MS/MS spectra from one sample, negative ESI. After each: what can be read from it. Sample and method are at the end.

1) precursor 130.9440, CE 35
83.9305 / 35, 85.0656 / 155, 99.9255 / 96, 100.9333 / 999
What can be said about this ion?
Likely inorganic or metal-containing ion. The spectrum may be mixed. Retention 7.3 min.

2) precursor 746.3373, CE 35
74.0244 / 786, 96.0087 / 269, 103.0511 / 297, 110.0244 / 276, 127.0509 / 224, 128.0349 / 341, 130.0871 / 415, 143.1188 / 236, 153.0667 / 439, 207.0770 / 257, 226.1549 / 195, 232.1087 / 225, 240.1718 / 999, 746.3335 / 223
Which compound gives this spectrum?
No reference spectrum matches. Formula: undetermined. Retention 7.3 min.

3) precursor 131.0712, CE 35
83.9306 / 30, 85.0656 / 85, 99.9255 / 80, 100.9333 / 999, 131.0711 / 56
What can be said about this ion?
Likely inorganic or metal-containing ion. The spectrum may be mixed. Retention 7.4 min.

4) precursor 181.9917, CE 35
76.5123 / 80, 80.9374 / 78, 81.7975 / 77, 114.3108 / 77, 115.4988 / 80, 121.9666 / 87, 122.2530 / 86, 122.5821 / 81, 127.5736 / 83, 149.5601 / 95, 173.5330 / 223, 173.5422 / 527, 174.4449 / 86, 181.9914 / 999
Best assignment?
Best ion formula, uncertain: C7H4NO3S-. A better scan would help confirm this. Retention 7.4 min.

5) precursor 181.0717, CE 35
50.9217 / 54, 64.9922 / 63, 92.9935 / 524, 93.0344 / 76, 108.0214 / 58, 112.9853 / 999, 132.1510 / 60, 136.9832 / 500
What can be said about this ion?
Best ion formula, uncertain: C6H13O6-. Some main peaks are unassigned, so the spectrum may be mixed. Retention 7.4 min.

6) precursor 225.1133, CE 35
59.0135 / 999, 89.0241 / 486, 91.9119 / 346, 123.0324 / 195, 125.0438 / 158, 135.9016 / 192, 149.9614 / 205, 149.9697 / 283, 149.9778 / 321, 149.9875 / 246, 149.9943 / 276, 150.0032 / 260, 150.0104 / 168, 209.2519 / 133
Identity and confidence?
Best ion formula, uncertain: C12H17O4-. A better scan would help confirm this. Some main peaks are unassigned, so the spectrum may be mixed. The spectrum may be mixed. Retention 7.4 min.

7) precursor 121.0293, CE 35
61.9385 / 36, 75.0085 / 136, 92.0265 / 314 [C6H4O-•], 93.0344 / 61 [C6H5O- loss of CO], 121.0291 / 999 [C7H5O2- (precursor)]
What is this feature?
Tentatively 4-hydroxybenzaldehyde, O=Cc1ccc(O)cc1 or a related isomer (C7H6O2, [M-H]-). Retention 7.4 min.
Ranked candidates for C7H6O2 [M-H]-: 4-hydroxybenzaldehyde, O=Cc1ccc(O)cc1, p=0.50; 3-Hydroxybenzaldehyde, O=Cc1cccc(O)c1, p=0.18; 3-(hydroxymethylidene)cyclopenta-1,4-diene-1-carbaldehyde, O=CC1=CC(=CO)C=C1, p=0.04; other, p=0.28

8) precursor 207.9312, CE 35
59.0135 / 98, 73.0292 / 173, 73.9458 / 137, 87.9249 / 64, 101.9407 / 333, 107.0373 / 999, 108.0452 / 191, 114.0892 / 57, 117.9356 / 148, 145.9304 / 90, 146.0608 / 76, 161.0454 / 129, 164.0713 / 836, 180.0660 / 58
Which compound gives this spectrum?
Likely inorganic or metal-containing ion. A better scan would help confirm this. The spectrum may be mixed. Retention 7.4 min.

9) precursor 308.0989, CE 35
87.0085 / 999 [C3H3O3-], 98.0608 / 144 [C5H8NO-], 100.0399 / 59 [C4H6NO2-], 116.9275 / 50, 149.9613 / 53, 149.9696 / 90, 149.9774 / 93, 149.9858 / 112, 149.9948 / 94, 150.0024 / 75, 150.0102 / 48, 170.0456 / 97 [C7H8NO4-], 183.8526 / 47, 183.9307 / 50
Identity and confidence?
Tentatively N-acetylneuraminate, CC(=O)NC1C(O)CC(O)(C(=O)O)OC1C(O)C(O)CO (C11H19NO9, [M-H]-). Retention 7.4 min.
Ranked candidates for C11H19NO9 [M-H]-: N-acetylneuraminate, CC(=O)NC1C(O)CC(O)(C(=O)O)OC1C(O)C(O)CO, p=0.66; Aceneuramic acid, CC(=O)NC(C(O)CC(=O)C(=O)O)C(O)C(O)C(O)CO, p=0.06; other, p=0.28

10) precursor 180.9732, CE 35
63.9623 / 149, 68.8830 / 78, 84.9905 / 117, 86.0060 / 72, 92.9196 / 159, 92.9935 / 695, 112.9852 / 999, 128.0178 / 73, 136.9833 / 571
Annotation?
Likely inorganic or metal-containing ion. The spectrum may be mixed. Retention 7.5 min.

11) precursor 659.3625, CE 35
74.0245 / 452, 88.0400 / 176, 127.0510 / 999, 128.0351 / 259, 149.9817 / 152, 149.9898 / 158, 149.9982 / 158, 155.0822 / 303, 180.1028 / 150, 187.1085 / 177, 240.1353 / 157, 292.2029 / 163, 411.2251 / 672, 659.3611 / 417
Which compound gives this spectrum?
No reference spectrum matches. Formula: undetermined. Retention 7.5 min.

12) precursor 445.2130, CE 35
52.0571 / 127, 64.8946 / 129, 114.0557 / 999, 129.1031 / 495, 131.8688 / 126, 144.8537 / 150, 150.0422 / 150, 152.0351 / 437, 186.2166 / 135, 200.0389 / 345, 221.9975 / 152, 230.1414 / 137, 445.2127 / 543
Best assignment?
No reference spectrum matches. Formula: undetermined. Retention 7.5 min.

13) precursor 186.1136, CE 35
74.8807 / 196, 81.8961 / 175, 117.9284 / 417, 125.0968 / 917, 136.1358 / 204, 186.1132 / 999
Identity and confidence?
Likely formula C9H17NO3 ([M-H]-, ion C9H16NO3-). Retention 7.5 min.

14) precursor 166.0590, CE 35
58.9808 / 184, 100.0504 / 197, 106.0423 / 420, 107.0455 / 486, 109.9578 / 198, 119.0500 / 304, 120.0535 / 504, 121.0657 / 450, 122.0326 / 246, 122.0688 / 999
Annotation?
Best ion formula, uncertain: C9H9O3-. What was isolated is the M+1 isotope of that ion. Retention 7.5 min.

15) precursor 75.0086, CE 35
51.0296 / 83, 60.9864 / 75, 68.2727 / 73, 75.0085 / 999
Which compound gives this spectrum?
Composition C2H3O3-; not identified further. A better scan would help confirm this. Retention 7.5 min.

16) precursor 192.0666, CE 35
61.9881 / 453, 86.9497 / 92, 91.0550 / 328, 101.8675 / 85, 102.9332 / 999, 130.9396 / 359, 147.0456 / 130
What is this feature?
Composition C10H10NO3-; not identified further. Some main peaks are unassigned, so the spectrum may be mixed. Retention 7.5 min.

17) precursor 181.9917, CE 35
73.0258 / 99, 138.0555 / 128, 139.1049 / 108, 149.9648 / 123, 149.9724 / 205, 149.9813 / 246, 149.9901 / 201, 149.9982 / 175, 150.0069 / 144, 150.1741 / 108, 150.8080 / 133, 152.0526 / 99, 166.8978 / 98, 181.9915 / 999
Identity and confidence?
Best ion formula, uncertain: C7H4NO3S-. A better scan would help confirm this. Some main peaks are unassigned, so the spectrum may be mixed. Retention 7.5 min.

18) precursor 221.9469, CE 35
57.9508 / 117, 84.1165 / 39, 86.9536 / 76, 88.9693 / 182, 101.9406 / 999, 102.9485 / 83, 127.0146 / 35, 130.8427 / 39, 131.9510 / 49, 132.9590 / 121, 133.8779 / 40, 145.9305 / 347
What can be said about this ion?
Likely inorganic or metal-containing ion. Retention 7.5 min.

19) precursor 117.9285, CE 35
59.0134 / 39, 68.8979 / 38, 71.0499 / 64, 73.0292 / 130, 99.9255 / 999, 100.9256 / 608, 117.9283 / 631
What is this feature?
Likely inorganic or metal-containing ion. Retention 7.6 min.

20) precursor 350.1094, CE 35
56.9522 / 34, 87.0084 / 999 [C3H3O3-], 95.9140 / 37, 98.0609 / 142 [C5H8NO-], 149.9743 / 71, 149.9825 / 108, 149.9914 / 97, 149.9995 / 82, 150.0076 / 42, 153.9066 / 39, 199.8974 / 38, 269.7979 / 41, 343.3889 / 41
Which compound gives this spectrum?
Likely formula C13H21NO10 ([M-H]-, ion C13H20NO10-). A better scan would help confirm this. Retention 7.6 min.
Ranked candidates for C13H21NO10 [M-H]-: N-Acetyl-9-O-acetylneuraminic acid, CC(=O)NC1C(O)CC(O)(C(=O)O)OC1C(O)C(O)COC(C)=O, p=0.43; 7-O-Acetyl-N-acetylneuraminic acid, CC(=O)NC1C(O)CC(O)(C(=O)O)OC1C(OC(C)=O)C(O)CO, p=0.09; CC(=O)NC(C(O)CC(=O)C(=O)O)C(O)C(O)C(O)COC(C)=O, p=0.04; CC(=O)NC1C(O)CC(O)(C(=O)O)OC1C(O)C(CO)OC(C)=O, p=0.03; CC(=O)NC1C(OC(C)=O)CC(O)(C(=O)O)OC1C(O)C(O)CO, p=0.03; other, p=0.38

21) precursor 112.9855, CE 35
68.9954 / 999 [CF3- loss of CO2], 69.0344 / 35, 84.9904 / 56 [CF3O- loss of CO], 112.9854 / 48 [C2F3O2- (precursor)]
Identity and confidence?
[M-H]- of C2HF3O2, probably Trifluoroacetic acid, O=C(O)C(F)(F)F. Retention 7.6 min.
Ranked candidates for C2HF3O2 [M-H]-: Trifluoroacetic acid, O=C(O)C(F)(F)F, p=0.81; other, p=0.19

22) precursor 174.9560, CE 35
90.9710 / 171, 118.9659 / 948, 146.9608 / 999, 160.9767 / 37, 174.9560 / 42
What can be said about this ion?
Reads as calcium adduct ion (CaC3H3O6-). Retention 7.6 min.

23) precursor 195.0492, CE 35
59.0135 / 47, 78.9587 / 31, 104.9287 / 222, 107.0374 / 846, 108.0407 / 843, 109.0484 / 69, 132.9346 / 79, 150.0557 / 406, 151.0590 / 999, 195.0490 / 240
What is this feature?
Composition C9H8NO4-; not identified further. What was isolated is the M+1 isotope of that ion. Retention 7.6 min.

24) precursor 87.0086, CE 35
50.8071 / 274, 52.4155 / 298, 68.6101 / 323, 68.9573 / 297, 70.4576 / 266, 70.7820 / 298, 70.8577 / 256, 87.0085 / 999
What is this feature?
Best ion formula, uncertain: C3H3O3-. A better scan would help confirm this. Some main peaks are unassigned, so the spectrum may be mixed. Retention 7.6 min.

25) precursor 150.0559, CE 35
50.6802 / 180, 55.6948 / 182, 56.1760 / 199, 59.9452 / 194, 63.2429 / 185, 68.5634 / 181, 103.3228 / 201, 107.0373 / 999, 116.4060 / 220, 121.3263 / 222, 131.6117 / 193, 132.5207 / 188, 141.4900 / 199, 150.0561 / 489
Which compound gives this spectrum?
Composition C8H8NO2-; not identified further. A better scan would help confirm this. Some main peaks are unassigned, so the spectrum may be mixed. Retention 7.6 min.

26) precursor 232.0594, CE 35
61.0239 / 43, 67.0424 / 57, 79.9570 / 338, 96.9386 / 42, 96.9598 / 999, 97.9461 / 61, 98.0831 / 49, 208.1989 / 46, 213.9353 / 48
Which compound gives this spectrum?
Likely inorganic or metal-containing ion. Retention 7.6 min.

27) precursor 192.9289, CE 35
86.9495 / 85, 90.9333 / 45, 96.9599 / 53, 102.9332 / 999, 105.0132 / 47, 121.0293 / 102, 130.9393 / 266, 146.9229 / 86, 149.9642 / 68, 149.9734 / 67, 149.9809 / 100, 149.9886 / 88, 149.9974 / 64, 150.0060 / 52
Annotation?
Likely inorganic or metal-containing ion. The spectrum may be mixed. Retention 7.7 min.

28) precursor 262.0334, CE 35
73.0890 / 45, 80.9743 / 45, 92.9332 / 38, 96.9598 / 59, 104.9288 / 73, 107.0374 / 551 [C6H5NO-•], 108.0452 / 79 [C6H6NO-], 122.8837 / 39, 125.8926 / 36, 150.0557 / 966 [C8H8NO2- (piece *c1cc(NC(C)=O)ccc1O)], 194.0456 / 999 [C9H8NO4- loss of CHNaO2], 223.0751 / 37, 245.8779 / 40, 259.0235 / 36
Annotation?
[M-H+HCOONa]- of C9H9NO4, probably N-Acetyl Mesalazine, CC(=O)Nc1ccc(O)c(C(=O)O)c1. Another ion of the same compound would help confirm this. Retention 7.7 min.

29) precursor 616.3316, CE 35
74.0245 / 348 [C2H4NO2-], 112.9857 / 194, 129.1030 / 265 [C6H13N2O-], 210.1242 / 999 [C10H16N3O2-], 228.0143 / 221 [C8H6NO7-], 228.1349 / 919 [C10H18N3O3-], 243.1824 / 224 [C11H23N4O2-], 266.0490 / 195, 350.8741 / 204, 350.9794 / 242, 499.2878 / 249 [C22H39N6O7-], 525.2671 / 364 [C23H37N6O8- loss of C3H9NO2], 600.9323 / 203, 616.3301 / 922 [C26H46N7O10- (precursor)]
Which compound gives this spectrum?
Likely formula C26H47N7O10 ([M-H]-, ion C26H46N7O10-). Retention 7.7 min.

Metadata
Organism or sample type: Homo sapiens
Mass spectrometer: Thermo Fusion Tribrid Orbitrap
Sample metadata: treatment: before FMT-AID; material: colon biopsy; clinical group: ulcerative colitis; chromatography: Reversed phase; ACQUITY UPLC CSH C18 (100 x 1 mm, 1.7 um); factor: Pre-FMT; sample source: Biopsy
Data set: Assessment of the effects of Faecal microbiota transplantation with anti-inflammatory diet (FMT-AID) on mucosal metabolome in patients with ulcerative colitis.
